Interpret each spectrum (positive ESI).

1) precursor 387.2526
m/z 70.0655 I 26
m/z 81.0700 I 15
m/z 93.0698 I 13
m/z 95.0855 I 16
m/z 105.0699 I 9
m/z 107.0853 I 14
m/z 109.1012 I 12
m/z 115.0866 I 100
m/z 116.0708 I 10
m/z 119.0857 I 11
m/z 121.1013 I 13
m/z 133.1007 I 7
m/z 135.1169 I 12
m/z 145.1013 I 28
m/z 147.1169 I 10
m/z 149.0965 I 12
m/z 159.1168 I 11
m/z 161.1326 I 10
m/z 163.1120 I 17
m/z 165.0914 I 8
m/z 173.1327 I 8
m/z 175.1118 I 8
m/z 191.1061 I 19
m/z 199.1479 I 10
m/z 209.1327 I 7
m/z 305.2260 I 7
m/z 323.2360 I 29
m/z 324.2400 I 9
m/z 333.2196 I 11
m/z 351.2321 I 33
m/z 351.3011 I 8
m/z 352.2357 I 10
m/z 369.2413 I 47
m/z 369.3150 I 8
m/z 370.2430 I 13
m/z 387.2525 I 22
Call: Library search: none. No formula scored well. Neutral losses: H2O to 369.2413, 2 H2O to 351.2321, 3 H2O to 333.2196, CH2O2 + H2O to 323.2360. Low-mass fragments fit 173.1327 C13H17+, 161.1326 C12H17+, 159.1168 C12H15+, 147.1169 C11H15+, 145.1013 C11H13+, 135.1169 C10H15+, 133.1007 C10H13+, 121.1013 C9H13+, 119.0857 C9H11+, 116.0708 C5H10NO2+, 115.0866 C5H11N2O+, 109.1012 C8H13+, 107.0853 C8H11+, 105.0699 C8H9+, 95.0855 C7H11+, 93.0698 C7H9+, 81.0700 C6H9+, 70.0655 C4H8N+. Commonly read as 70.0655 (proline immonium), though other structures fit. It comes off at 4.7 min.

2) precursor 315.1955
m/z 69.0702 I 5 = C5H9+
m/z 81.0701 I 5 = C6H9+
m/z 93.0700 I 3
m/z 95.0856 I 10 = C7H11+
m/z 107.0856 I 3
m/z 109.1014 I 3
m/z 115.0754 I 4
m/z 133.0649 I 3
m/z 147.0806 I 4
m/z 149.0599 I 4 = C9H9O2+
m/z 149.0962 I 42 = C10H13O+
m/z 150.0993 I 4
m/z 159.0808 I 4
m/z 171.0805 I 26 = C12H11O+
m/z 172.0838 I 4
m/z 173.0962 I 3
m/z 175.1119 I 14 = C12H15O+
m/z 185.0963 I 5 = C13H13O+
m/z 187.1117 I 9 = C13H15O+
m/z 189.1274 I 8 = C13H17O+
m/z 197.0965 I 3
m/z 199.1117 I 6 = C14H15O+
m/z 213.1275 I 12 = C15H17O+
m/z 227.1432 I 53 = C16H19O+ (loss of C4H8O2)
m/z 228.1466 I 10
m/z 237.1268 I 6 = C17H17O+ (loss of C3H10O2)
m/z 251.1797 I 3
m/z 255.1382 I 11 = C17H19O2+ (loss of C3H8O)
m/z 263.2002 I 5
m/z 269.1897 I 100 = C19H25O+ (loss of CH2O2)
m/z 270.1931 I 22
m/z 279.1732 I 3
m/z 281.2109 I 3
m/z 297.1844 I 11 = C20H25O2+ (loss of H2O)
m/z 298.1874 I 3
m/z 315.1953 I 69 = precursor
Call: Tentatively CC(C)c1ccc2c(c1)C(=O)CC1C(C)(C(=O)O)CCCC21C or a related isomer (C20H26O3, [M+H]+). Confidence 0.67. It comes off at 4.9 min.
Ranked candidates for C20H26O3 [M+H]+: CC(C)c1ccc2c(c1)C(=O)CC1C(C)(C(=O)O)CCCC21C 0.48; CC(C)c1cc2c(cc1O)C1(C)CCCC3(C)C(=O)OC(C2)C31 0.06; CC(C)c1cc2c(cc1O)C13CCCC(C)(COC1=O)C3CC2 0.04; none of these 0.42

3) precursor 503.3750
m/z 67.0546 I 4 = C5H7+
m/z 69.0703 I 2 = C5H9+
m/z 71.0859 I 3 = C5H11+
m/z 79.0546 I 3 = C6H7+
m/z 81.0702 I 7 = C6H9+
m/z 83.0857 I 3 = C6H11+
m/z 91.0544 I 3 = C7H7+
m/z 93.0700 I 5 = C7H9+
m/z 95.0856 I 8 = C7H11+
m/z 97.1014 I 3 = C7H13+
m/z 104.1070 I 5
m/z 105.0701 I 2 = C8H9+
m/z 107.0857 I 6 = C8H11+
m/z 109.1012 I 9 = C8H13+
m/z 119.0856 I 4 = C9H11+
m/z 121.1011 I 5 = C9H13+
m/z 123.1168 I 4 = C9H15+
m/z 125.0962 I 3 = C8H13O+
m/z 133.1013 I 4 = C10H13+
m/z 135.0810 I 2 = C9H11O+
m/z 135.1169 I 4 = C10H15+
m/z 145.1014 I 4 = C11H13+
m/z 147.1173 I 4 = C11H15+
m/z 149.1328 I 2 = C11H17+
m/z 151.1117 I 2 = C10H15O+
m/z 155.1070 I 2 = C9H15O2+
m/z 159.1172 I 3 = C12H15+
m/z 161.1327 I 3 = C12H17+
m/z 173.1172 I 2 = C9H17O3+
m/z 173.1331 I 2 = C13H17+
m/z 175.1483 I 2 = C13H19+
m/z 187.1127 I 2 = C13H15O+
m/z 277.2172 I 4 = C18H29O2+
m/z 485.3598 I 6 = C31H49O4+ (loss of H2O)
m/z 486.3667 I 2
m/z 503.3718 I 100 = precursor
Call: Likely formula C31H50O5 ([M+H]+, ion C31H51O5+). This scan alone may not settle the call. Confidence 0.70. It comes off at 5.0 min.

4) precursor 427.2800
m/z 67.0546 I 3
m/z 69.0702 I 5 = C5H9+
m/z 81.0701 I 11 = C6H9+
m/z 83.0857 I 4 = C6H11+
m/z 93.0700 I 4 = C7H9+
m/z 95.0856 I 12 = C7H11+
m/z 97.1013 I 5 = C7H13+
m/z 105.0698 I 4
m/z 107.0856 I 9 = C8H11+
m/z 109.1012 I 12 = C8H13+
m/z 119.0855 I 4 = C9H11+
m/z 121.1011 I 7 = C9H13+
m/z 123.1168 I 5 = C9H15+
m/z 131.0856 I 4
m/z 133.1012 I 7 = C10H13+
m/z 135.1169 I 6 = C10H15+
m/z 145.1012 I 6 = C11H13+
m/z 147.1168 I 6 = C11H15+
m/z 149.0962 I 100 = C10H13O+
m/z 149.1320 I 4
m/z 150.0996 I 10
m/z 157.1015 I 5 = C12H13+
m/z 159.1169 I 7 = C12H15+
m/z 161.0965 I 4
m/z 161.1328 I 6 = C12H17+
m/z 171.1168 I 4
m/z 173.0963 I 3
m/z 173.1327 I 4
m/z 185.1327 I 3
m/z 189.1280 I 3
m/z 201.1638 I 3
m/z 253.1951 I 3
m/z 409.2715 I 7 = C25H38NaO3+ (loss of H2O)
m/z 409.3184 I 8
m/z 410.2757 I 3
m/z 427.2838 I 99 = precursor
Call: Ion formula probably C25H40NaO4+. Confidence 0.72. It comes off at 5.1 min.

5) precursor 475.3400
m/z 67.0547 I 10 = C5H7+
m/z 69.0704 I 17 = C5H9+
m/z 81.0701 I 39 = C6H9+
m/z 83.0858 I 10 = C6H11+
m/z 93.0698 I 16 = C7H9+
m/z 95.0857 I 33 = C7H11+
m/z 105.0704 I 10 = C8H9+
m/z 107.0858 I 24 = C8H11+
m/z 109.1013 I 35 = C8H13+
m/z 119.0857 I 14 = C9H11+
m/z 121.1011 I 25 = C9H13+
m/z 123.1169 I 17 = C9H15+
m/z 125.0964 I 12 = C8H13O+
m/z 131.0858 I 9 = C10H11+
m/z 133.1013 I 20 = C10H13+
m/z 135.0807 I 9 = C9H11O+
m/z 135.1171 I 24 = C10H15+
m/z 139.1119 I 8 = C9H15O+
m/z 145.1012 I 15 = C11H13+
m/z 147.1165 I 20 = C11H15+
m/z 149.0963 I 36 = C10H13O+
m/z 149.1328 I 15 = C11H17+
m/z 157.1017 I 12 = C12H13+
m/z 159.1174 I 14 = C12H15+
m/z 161.1327 I 27 = C12H17+
m/z 163.1126 I 9 = C11H15O+
m/z 175.1488 I 13 = C13H19+
m/z 412.2736 I 18
m/z 412.7767 I 22
m/z 413.3062 I 12 = C27H41O3+ (loss of C2H6O2)
m/z 431.3174 I 18 = C27H43O4+ (loss of C2H4O)
m/z 439.3221 I 15 = C29H43O3+ (loss of 2 H2O)
m/z 441.3008 I 21 = C28H41O4+ (loss of CH6O)
m/z 457.3347 I 10 = C29H45O4+ (loss of H2O)
m/z 459.3138 I 10 = C28H43O5+ (loss of CH4)
m/z 475.3419 I 100 = precursor
Call: Ion formula probably C29H47O5+. Confidence 0.76. It comes off at 4.4 min.

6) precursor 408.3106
m/z 81.0701 I 6 = C6H9+
m/z 95.0856 I 11 = C7H11+
m/z 107.0855 I 14 = C8H11+
m/z 109.1013 I 6 = C8H13+
m/z 119.0857 I 6 = C9H11+
m/z 121.1012 I 15 = C9H13+
m/z 133.1013 I 6 = C10H13+
m/z 135.1169 I 6 = C10H15+
m/z 145.1012 I 7 = C11H13+
m/z 147.1168 I 13 = C11H15+
m/z 149.1327 I 6 = C11H17+
m/z 159.1170 I 7 = C12H15+
m/z 161.1327 I 9 = C12H17+
m/z 163.1484 I 5 = C12H19+
m/z 199.1483 I 6 = C15H19+
m/z 201.1638 I 10 = C15H21+
m/z 213.1639 I 8 = C16H21+
m/z 215.1797 I 46 = C16H23+
m/z 216.1835 I 9
m/z 225.1639 I 4
m/z 233.1903 I 8 = C16H25O+
m/z 255.1745 I 4
m/z 261.1847 I 8 = C17H25O2+
m/z 309.2571 I 24 = C23H33+ (loss of CH9NO4)
m/z 310.2604 I 7
m/z 319.2419 I 8 = C24H31+ (loss of H11NO4)
m/z 327.2681 I 100 = C23H35O+ (loss of CH7NO3)
m/z 328.2715 I 28
m/z 337.2524 I 18 = C24H33O+ (loss of H9NO3)
m/z 338.2560 I 5
m/z 355.2636 I 53 = C24H35O2+ (loss of 2 H2O + NH3)
m/z 356.2668 I 15
m/z 373.2741 I 95 = C24H37O3+ (loss of H2O + NH3)
m/z 374.2775 I 28
m/z 391.2848 I 16 = C24H39O4+ (loss of NH3)
m/z 392.2873 I 6
Call: Tentatively 12-Ketolithocholic acid, CC(CCC(=O)O)C1CCC2C3CCC4CC(O)CCC4(C)C3CC(=O)C12C (C24H38O4, [M+NH4]+). Likely class: Steroids and steroid derivatives. Confidence 0.56. It comes off at 4.5 min.
Ranked candidates for C24H38O4 [M+NH4]+: 12-Ketolithocholic acid, CC(CCC(=O)O)C1CCC2C3CCC4CC(O)CCC4(C)C3CC(=O)C12C 0.56; 7beta-Hydroxy-12-oxo-5beta-cholan-24-oic Acid, CC(CCC(=O)O)C1CCC2C3C(O)CC4CCCCC4(C)C3CC(=O)C12C 0.07; 3a,7k-chenodeoxy-cholic-acid, CC(CCC(=O)O)C1CCC2C3C(=O)CC4CC(O)CCC4(C)C3CCC12C 0.06; none of these 0.31

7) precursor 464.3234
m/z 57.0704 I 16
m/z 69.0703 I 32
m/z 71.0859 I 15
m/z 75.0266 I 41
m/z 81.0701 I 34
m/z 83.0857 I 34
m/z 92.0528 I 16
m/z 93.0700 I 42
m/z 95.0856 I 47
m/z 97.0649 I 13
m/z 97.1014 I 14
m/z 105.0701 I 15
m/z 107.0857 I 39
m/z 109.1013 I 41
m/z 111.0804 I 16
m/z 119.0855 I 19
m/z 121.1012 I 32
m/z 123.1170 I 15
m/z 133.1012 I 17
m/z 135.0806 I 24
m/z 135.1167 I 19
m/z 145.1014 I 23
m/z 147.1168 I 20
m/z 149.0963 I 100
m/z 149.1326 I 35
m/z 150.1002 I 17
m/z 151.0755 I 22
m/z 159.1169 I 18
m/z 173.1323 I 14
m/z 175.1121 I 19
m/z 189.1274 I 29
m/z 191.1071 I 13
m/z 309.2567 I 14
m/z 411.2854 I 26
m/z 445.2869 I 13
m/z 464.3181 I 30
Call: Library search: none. Candidate ion formulas, none certain: C23H46NO8+ (94% of fragment height). Low-mass fragments fit 173.1323 C13H17+, 159.1169 C12H15+, 149.1326 C11H17+, 147.1168 C11H15+, 145.1014 C11H13+, 135.1167 C10H15+, 133.1012 C10H13+, 123.1170 C9H15+, 121.1012 C9H13+, 119.0855 C9H11+, 109.1013 C8H13+, 107.0857 C8H11+, 105.0701 C8H9+, 97.1014 C7H13+, 95.0856 C7H11+, 93.0700 C7H9+, 83.0857 C6H11+, 81.0701 C6H9+, 71.0859 C5H11+, 69.0703 C5H9+, 57.0704 C4H9+. It comes off at 4.9 min.

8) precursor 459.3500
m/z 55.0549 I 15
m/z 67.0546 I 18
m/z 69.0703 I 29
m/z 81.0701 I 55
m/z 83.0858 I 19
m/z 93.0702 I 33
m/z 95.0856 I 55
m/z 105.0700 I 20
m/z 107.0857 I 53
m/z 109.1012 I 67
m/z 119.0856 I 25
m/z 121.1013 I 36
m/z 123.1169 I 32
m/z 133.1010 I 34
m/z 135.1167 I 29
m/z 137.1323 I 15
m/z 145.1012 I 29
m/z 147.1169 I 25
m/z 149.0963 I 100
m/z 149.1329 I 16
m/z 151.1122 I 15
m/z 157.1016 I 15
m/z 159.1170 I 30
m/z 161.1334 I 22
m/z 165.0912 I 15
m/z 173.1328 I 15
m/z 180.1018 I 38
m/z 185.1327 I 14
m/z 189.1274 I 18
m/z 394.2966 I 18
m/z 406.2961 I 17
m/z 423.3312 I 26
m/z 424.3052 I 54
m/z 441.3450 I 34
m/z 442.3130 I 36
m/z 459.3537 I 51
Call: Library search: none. No formula scored well. Neutral losses: 2 H2O to 423.3312. Low-mass fragments fit 173.1328 C13H17+, 161.1334 C12H17+, 159.1170 C12H15+, 157.1016 C12H13+, 149.1329 C11H17+, 147.1169 C11H15+, 145.1012 C11H13+, 137.1323 C10H17+, 135.1167 C10H15+, 133.1010 C10H13+, 123.1169 C9H15+, 121.1013 C9H13+, 119.0856 C9H11+, 109.1012 C8H13+, 107.0857 C8H11+, 105.0700 C8H9+, 95.0856 C7H11+, 93.0702 C7H9+, 83.0858 C6H11+, 81.0701 C6H9+, 69.0703 C5H9+, 67.0546 C5H7+, 55.0549 C4H7+. It comes off at 4.7 min.

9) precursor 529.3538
m/z 55.0547 I 2 = C4H7+
m/z 57.0705 I 2 = C4H9+
m/z 67.0547 I 2 = C5H7+
m/z 79.0546 I 2 = C6H7+
m/z 81.0701 I 6 = C6H9+
m/z 83.0860 I 2 = C6H11+
m/z 85.0650 I 2 = C5H9O+
m/z 93.0699 I 5 = C7H9+
m/z 95.0491 I 2 = C6H7O+
m/z 95.0854 I 9 = C7H11+
m/z 97.1012 I 3 = C7H13+
m/z 105.0699 I 2 = C8H9+
m/z 107.0855 I 3 = C8H11+
m/z 109.1011 I 7 = C8H13+
m/z 119.0858 I 2 = C9H11+
m/z 121.1013 I 3 = C9H13+
m/z 123.0804 I 2 = C8H11O+
m/z 123.1173 I 2 = C9H15+
m/z 125.0963 I 2 = C8H13O+
m/z 133.1012 I 2 = C10H13+
m/z 135.0804 I 3 = C9H11O+
m/z 137.0958 I 2 = C9H13O+
m/z 147.1167 I 2 = C11H15+
m/z 149.0964 I 6 = C10H13O+
m/z 159.1175 I 2 = C12H15+
m/z 161.1328 I 2 = C12H17+
m/z 165.0905 I 2 = C10H13O2+
m/z 171.1165 I 2 = C13H15+
m/z 181.0858 I 5 = C10H13O3+
m/z 207.0993 I 2 = C10H16NaO3+
m/z 237.1479 I 14
m/z 361.2386 I 3 = C22H33O4+
m/z 377.2299 I 2
m/z 511.3427 I 15 = C30H48NaO5+ (loss of H2O)
m/z 512.3384 I 5
m/z 529.3541 I 100 = precursor
Call: Likely formula C30H50O6 ([M+Na]+, ion C30H50NaO6+). Confidence 0.90. It comes off at 4.9 min.
Ranked candidates for C30H50O6 [M+Na]+: CC(C)=CCCC(C)(O)C1CCC(C)(C2CCC(C3(C)CCC(C4(C)C=CC(C(C)(C)O)O4)O3)O2)O1 (in silico) 0.06; C=C(C)C1CCC(C)(C2CCC3(C)OC(C(=C)CCC(O)C4(C)CCC(C(C)(C)O)O4)CCC3O2)O1 0.05; C=C(C)C1CCC(C)(C2CCC3(C)OC(C(C)=CCC4OC(C(C)(C)O)CCC4(C)O)CCC3O2)O1 0.03; none of these 0.86

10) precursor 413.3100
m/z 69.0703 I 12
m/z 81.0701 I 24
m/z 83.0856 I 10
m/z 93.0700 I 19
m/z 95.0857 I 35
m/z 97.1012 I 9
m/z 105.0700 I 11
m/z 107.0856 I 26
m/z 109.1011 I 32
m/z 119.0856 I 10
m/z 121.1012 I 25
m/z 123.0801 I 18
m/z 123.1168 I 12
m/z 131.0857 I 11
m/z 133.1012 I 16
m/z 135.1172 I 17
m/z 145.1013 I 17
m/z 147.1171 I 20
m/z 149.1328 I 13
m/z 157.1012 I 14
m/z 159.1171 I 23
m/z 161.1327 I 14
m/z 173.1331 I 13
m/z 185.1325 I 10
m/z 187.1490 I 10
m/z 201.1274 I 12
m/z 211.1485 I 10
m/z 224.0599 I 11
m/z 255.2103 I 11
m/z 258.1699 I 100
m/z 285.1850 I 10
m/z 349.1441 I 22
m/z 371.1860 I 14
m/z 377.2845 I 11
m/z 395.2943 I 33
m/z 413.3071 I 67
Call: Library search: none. No formula scored well. Low-mass fragments fit 173.1331 C13H17+, 161.1327 C12H17+, 159.1171 C12H15+, 157.1012 C12H13+, 149.1328 C11H17+, 147.1171 C11H15+, 145.1013 C11H13+, 135.1172 C10H15+, 133.1012 C10H13+, 131.0857 C10H11+, 123.1168 C9H15+, 121.1012 C9H13+, 119.0856 C9H11+, 109.1011 C8H13+, 107.0856 C8H11+, 105.0700 C8H9+, 97.1012 C7H13+, 95.0857 C7H11+, 93.0700 C7H9+, 83.0856 C6H11+, 81.0701 C6H9+, 69.0703 C5H9+. It comes off at 4.2 min.

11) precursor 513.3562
m/z 57.0705 I 3 = C4H9+
m/z 67.0546 I 2 = C5H7+
m/z 69.0704 I 2 = C5H9+
m/z 71.0859 I 2 = C5H11+
m/z 81.0703 I 4 = C6H9+
m/z 83.0857 I 2 = C6H11+
m/z 89.0598 I 3
m/z 93.0698 I 4 = C7H9+
m/z 95.0855 I 5 = C7H11+
m/z 105.0702 I 2 = C8H9+
m/z 107.0857 I 4 = C8H11+
m/z 109.1015 I 5 = C8H13+
m/z 121.1015 I 4 = C9H13+
m/z 123.1172 I 3 = C9H15+
m/z 131.0858 I 1 = C10H11+
m/z 133.1014 I 2 = C10H13+
m/z 135.1171 I 3 = C10H15+
m/z 145.1016 I 3 = C11H13+
m/z 147.1173 I 3 = C11H15+
m/z 149.0962 I 6 = C10H13O+
m/z 159.1173 I 2 = C12H15+
m/z 165.0915 I 2 = C10H13O2+
m/z 180.1025 I 3
m/z 191.1051 I 4
m/z 207.0992 I 2
m/z 289.1787 I 2 = C18H25O3+
m/z 329.2460 I 2 = C22H33O2+
m/z 343.2245 I 2 = C22H31O3+
m/z 345.2403 I 6 = C22H33O3+
m/z 361.2353 I 5 = C22H33O4+
m/z 429.3005 I 3 = C27H41O4+ (loss of C5H8O)
m/z 441.3380 I 5 = C29H45O3+ (loss of C3H4O2)
m/z 477.3362 I 3 = C32H45O3+ (loss of 2 H2O)
m/z 495.3459 I 14 = C32H47O4+ (loss of H2O)
m/z 496.3480 I 5
m/z 513.3567 I 100 = precursor
Call: Ion formula probably C32H49O5+. Confidence 0.80. It comes off at 5.0 min.
Ranked candidates for C32H48O5 [M+H]+: AKBA, CC(=O)OC1CCC2(C)C(CCC3(C)C2C(=O)C=C2C4C(C)C(C)CCC4(C)CCC23C)C1(C)C(=O)O 0.34; none of these 0.66

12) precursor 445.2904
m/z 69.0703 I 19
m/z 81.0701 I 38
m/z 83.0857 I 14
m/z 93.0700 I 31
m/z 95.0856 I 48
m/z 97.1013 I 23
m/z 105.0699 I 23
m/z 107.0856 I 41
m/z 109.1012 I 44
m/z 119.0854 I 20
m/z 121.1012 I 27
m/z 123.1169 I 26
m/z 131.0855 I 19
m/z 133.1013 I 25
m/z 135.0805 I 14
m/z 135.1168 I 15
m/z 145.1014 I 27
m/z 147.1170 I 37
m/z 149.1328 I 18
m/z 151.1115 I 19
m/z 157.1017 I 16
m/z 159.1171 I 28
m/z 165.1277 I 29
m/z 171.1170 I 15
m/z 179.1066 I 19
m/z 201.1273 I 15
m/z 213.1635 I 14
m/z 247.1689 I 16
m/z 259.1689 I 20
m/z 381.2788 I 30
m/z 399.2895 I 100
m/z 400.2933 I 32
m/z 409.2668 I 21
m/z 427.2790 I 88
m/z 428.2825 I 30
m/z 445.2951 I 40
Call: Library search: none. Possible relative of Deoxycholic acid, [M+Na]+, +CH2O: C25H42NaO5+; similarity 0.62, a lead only. Candidate ion formulas, none certain: C25H42NaO5+ (92% of fragment height). Neutral losses: H2O to 427.2790. Low-mass fragments fit 171.1170 C13H15+, 159.1171 C12H15+, 157.1017 C12H13+, 149.1328 C11H17+, 147.1170 C11H15+, 145.1014 C11H13+, 135.1168 C10H15+, 133.1013 C10H13+, 131.0855 C10H11+, 123.1169 C9H15+, 121.1012 C9H13+, 119.0854 C9H11+, 109.1012 C8H13+, 107.0856 C8H11+, 105.0699 C8H9+, 97.1013 C7H13+, 95.0856 C7H11+, 93.0700 C7H9+, 83.0857 C6H11+, 81.0701 C6H9+, 69.0703 C5H9+. It comes off at 4.3 min.

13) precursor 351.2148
m/z 81.0702 I 5 = C6H9+
m/z 93.0700 I 3 = C7H9+
m/z 95.0854 I 6 = C7H11+
m/z 105.0701 I 4 = C8H9+
m/z 107.0859 I 5 = C8H11+
m/z 109.1012 I 4 = C8H13+
m/z 119.0863 I 4 = C9H11+
m/z 121.1011 I 4 = C9H13+
m/z 131.0857 I 3 = C10H11+
m/z 133.1013 I 5 = C10H13+
m/z 135.1168 I 2 = C10H15+
m/z 145.1012 I 7 = C11H13+
m/z 147.1170 I 3 = C11H15+
m/z 149.0962 I 3 = C10H13O+
m/z 157.1015 I 3 = C12H13+
m/z 159.1167 I 3 = C12H15+
m/z 171.1172 I 2 = C13H15+
m/z 173.1324 I 3 = C13H17+
m/z 175.1485 I 5 = C13H19+
m/z 209.1329 I 3
m/z 217.1589 I 3 = C15H21O+
m/z 221.1539 I 9 = C14H21O2+
m/z 241.1945 I 3 = C18H25+
m/z 251.1782 I 4 = C19H23+
m/z 269.1897 I 7 = C19H25O+ (loss of CH6O4)
m/z 271.1689 I 5 = C18H23O2+ (loss of C2H8O3)
m/z 271.2056 I 3 = C19H27O+ (loss of CH4O4)
m/z 287.1999 I 11 = C19H27O2+ (loss of CH2O2 + H2O)
m/z 289.2155 I 3 = C19H29O2+ (loss of CH2O3)
m/z 305.2098 I 4 = C19H29O3+ (loss of CH2O2)
m/z 315.1939 I 3 = C20H27O3+ (loss of 2 H2O)
m/z 315.2319 I 2
m/z 333.2053 I 9 = C20H29O4+ (loss of H2O)
m/z 334.2069 I 2
m/z 335.1843 I 3 = C19H27O5+ (loss of CH4)
m/z 351.2144 I 100 = precursor
Call: Likely formula C20H30O5 ([M+H]+, ion C20H31O5+). Confidence 0.83. It comes off at 4.1 min.

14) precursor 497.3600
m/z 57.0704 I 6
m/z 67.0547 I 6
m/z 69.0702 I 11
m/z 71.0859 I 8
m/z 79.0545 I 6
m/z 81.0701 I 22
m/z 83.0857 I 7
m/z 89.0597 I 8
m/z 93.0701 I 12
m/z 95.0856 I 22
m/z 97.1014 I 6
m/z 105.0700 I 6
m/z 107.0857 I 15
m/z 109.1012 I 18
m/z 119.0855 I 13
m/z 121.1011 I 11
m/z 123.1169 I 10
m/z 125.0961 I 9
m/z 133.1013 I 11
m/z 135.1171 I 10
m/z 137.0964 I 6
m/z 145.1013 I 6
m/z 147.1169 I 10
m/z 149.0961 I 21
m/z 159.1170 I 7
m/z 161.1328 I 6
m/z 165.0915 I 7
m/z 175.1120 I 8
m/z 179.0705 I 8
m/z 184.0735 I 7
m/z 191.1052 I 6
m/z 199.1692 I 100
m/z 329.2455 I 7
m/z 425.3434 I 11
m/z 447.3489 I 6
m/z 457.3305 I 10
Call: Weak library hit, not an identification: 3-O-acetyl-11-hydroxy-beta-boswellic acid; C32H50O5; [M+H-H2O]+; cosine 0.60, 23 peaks. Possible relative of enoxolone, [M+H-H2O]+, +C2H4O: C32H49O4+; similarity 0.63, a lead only. Candidate ion formulas, none certain: C32H49O4+ (100% of fragment height). Low-mass fragments fit 161.1328 C12H17+, 159.1170 C12H15+, 147.1169 C11H15+, 145.1013 C11H13+, 135.1171 C10H15+, 133.1013 C10H13+, 123.1169 C9H15+, 121.1011 C9H13+, 119.0855 C9H11+, 109.1012 C8H13+, 107.0857 C8H11+, 105.0700 C8H9+, 97.1014 C7H13+, 95.0856 C7H11+, 93.0701 C7H9+, 89.0597 C4H9O2+, 83.0857 C6H11+, 81.0701 C6H9+, 79.0545 C6H7+, 71.0859 C5H11+, 69.0702 C5H9+, 67.0547 C5H7+, 57.0704 C4H9+. It comes off at 5.1 min.

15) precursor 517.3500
m/z 67.0546 I 7 = C5H7+
m/z 69.0702 I 5 = C5H9+
m/z 81.0701 I 11 = C6H9+
m/z 83.0856 I 6 = C6H11+
m/z 93.0702 I 7 = C7H9+
m/z 95.0493 I 11 = C6H7O+
m/z 95.0856 I 11 = C7H11+
m/z 97.1013 I 8 = C7H13+
m/z 104.1070 I 19
m/z 107.0858 I 8 = C8H11+
m/z 109.1012 I 12 = C8H13+
m/z 119.0857 I 6 = C9H11+
m/z 121.1012 I 5 = C9H13+
m/z 125.0710 I 5
m/z 125.0961 I 9 = C8H13O+
m/z 126.0664 I 27
m/z 133.1015 I 6 = C10H13+
m/z 149.0960 I 6 = C10H13O+
m/z 151.1120 I 14 = C10H15O+
m/z 163.1119 I 8 = C11H15O+
m/z 171.1014 I 5 = C9H15O3+
m/z 173.1174 I 6 = C9H17O3+
m/z 184.0735 I 19 = C9H12O4+•
m/z 187.1120 I 10 = C13H15O+
m/z 189.1123 I 16 = C9H17O4+
m/z 223.1336 I 10 = C13H19O3+
m/z 275.2003 I 10
m/z 277.2163 I 15 = C18H29O2+
m/z 293.2108 I 72
m/z 294.2140 I 21
m/z 295.2253 I 12
m/z 329.2088 I 10 = C19H30NaO3+
m/z 431.2466 I 15
m/z 449.2574 I 22
m/z 499.3465 I 6
m/z 517.3495 I 100 = precursor
Call: Ion formula probably C29H50NaO6+. This scan alone may not settle the call. Confidence 0.66. It comes off at 4.9 min.

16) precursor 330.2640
m/z 55.0548 I 28 = C4H7+
m/z 67.0546 I 73 = C5H7+
m/z 69.0703 I 44 = C5H9+
m/z 71.0860 I 26 = C5H11+
m/z 79.0545 I 34 = C6H7+
m/z 81.0701 I 100 = C6H9+
m/z 83.0857 I 43 = C6H11+
m/z 91.0542 I 21 = C7H7+
m/z 93.0700 I 69 = C7H9+
m/z 95.0856 I 74 = C7H11+
m/z 97.0649 I 18 = C6H9O+
m/z 97.1013 I 35 = C7H13+
m/z 99.0805 I 28 = C6H11O+
m/z 105.0698 I 25 = C8H9+
m/z 107.0856 I 56 = C8H11+
m/z 109.1013 I 60 = C8H13+
m/z 119.0856 I 30 = C9H11+
m/z 121.1012 I 47 = C9H13+
m/z 123.1169 I 25 = C9H15+
m/z 125.0963 I 33 = C8H13O+
m/z 133.1013 I 41 = C10H13+
m/z 135.1170 I 46 = C10H15+
m/z 139.1118 I 57 = C9H15O+
m/z 147.1171 I 29 = C11H15+
m/z 149.0963 I 81 = C10H13O+
m/z 149.1326 I 41 = C11H17+
m/z 151.1120 I 24 = C10H15O+
m/z 155.1067 I 21 = C9H15O2+
m/z 159.1169 I 23 = C12H15+
m/z 161.1325 I 24 = C12H17+
m/z 173.1173 I 33 = C9H17O3+
m/z 189.1122 I 36 = C9H17O4+
m/z 195.1381 I 39
m/z 277.2161 I 92 = C18H29O2+ (loss of 2 H2O + NH3)
m/z 295.2265 I 37 = C18H31O3+ (loss of H2O + NH3)
m/z 311.2028 I 25
Call: Tentatively CCCCCC1OC1CC1OC1CCCCCCCC(=O)O or a related isomer (C18H32O4, [M+NH4]+). Confidence 0.51. It comes off at 4.9 min.
Ranked candidates for C18H32O4 [M+NH4]+: CCCCCC1OC1CC1OC1CCCCCCCC(=O)O 0.41; none of these 0.59

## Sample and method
Source: Rattus norvegicus
Mass spectrometer: Q Exactive
Preparation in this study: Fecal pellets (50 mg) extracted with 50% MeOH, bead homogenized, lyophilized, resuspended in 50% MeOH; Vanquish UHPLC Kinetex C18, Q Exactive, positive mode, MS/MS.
Run details: material: feces
Study: ONR RatStudy
Repository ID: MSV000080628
